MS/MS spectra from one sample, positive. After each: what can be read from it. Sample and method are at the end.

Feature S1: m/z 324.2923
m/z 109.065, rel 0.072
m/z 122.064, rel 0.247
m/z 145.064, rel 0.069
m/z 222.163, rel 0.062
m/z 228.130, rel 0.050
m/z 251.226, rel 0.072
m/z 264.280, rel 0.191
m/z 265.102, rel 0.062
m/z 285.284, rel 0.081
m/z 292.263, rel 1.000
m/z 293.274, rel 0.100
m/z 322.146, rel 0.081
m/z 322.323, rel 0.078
Formula candidates: C20H38NO2+, score 0.27. Elutes at 418 s.

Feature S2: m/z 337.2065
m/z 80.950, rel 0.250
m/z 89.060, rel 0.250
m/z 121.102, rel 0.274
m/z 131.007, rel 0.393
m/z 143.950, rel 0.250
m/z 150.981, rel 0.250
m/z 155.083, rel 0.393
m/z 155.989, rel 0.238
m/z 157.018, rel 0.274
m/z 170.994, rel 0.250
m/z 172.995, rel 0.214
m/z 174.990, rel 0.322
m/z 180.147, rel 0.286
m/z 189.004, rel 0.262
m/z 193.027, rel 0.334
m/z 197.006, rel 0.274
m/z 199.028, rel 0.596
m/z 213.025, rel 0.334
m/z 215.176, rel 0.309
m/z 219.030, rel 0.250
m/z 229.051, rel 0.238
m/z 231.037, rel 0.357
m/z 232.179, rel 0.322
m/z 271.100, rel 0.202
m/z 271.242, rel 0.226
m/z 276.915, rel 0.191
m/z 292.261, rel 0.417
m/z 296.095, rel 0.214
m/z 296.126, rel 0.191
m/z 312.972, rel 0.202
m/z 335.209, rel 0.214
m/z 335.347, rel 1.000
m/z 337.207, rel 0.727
Fragments with one fitting formula: 121.102 C9H13+, 89.060 C4H9O2+. Elutes at 428 s.

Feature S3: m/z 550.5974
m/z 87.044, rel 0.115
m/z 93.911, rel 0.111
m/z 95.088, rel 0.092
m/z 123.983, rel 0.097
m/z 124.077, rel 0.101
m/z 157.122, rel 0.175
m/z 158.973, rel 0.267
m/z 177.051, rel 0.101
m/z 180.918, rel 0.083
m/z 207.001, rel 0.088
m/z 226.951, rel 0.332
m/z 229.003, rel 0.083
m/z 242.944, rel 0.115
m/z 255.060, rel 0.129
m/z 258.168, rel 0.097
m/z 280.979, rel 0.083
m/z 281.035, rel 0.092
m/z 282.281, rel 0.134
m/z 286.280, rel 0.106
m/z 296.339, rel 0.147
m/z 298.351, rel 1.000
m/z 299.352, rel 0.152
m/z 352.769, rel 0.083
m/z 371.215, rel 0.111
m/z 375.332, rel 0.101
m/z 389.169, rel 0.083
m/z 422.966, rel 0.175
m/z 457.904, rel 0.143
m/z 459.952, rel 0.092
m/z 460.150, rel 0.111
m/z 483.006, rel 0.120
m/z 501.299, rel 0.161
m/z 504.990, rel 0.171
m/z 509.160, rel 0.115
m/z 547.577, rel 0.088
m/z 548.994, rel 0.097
Fragments with one fitting formula: 124.077 C7H10NO+, 87.044 C4H7O2+. Elutes at 603 s.

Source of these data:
Sample origin: Homo sapiens
Instrument: impact
Study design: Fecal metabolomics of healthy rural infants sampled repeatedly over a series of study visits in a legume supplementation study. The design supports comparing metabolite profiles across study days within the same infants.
Clinical group: healthy
Extract: ethanol-water (9:1)
Method: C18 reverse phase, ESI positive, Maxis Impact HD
Time: day 24
Material: feces
Study: Malawi Legume Study
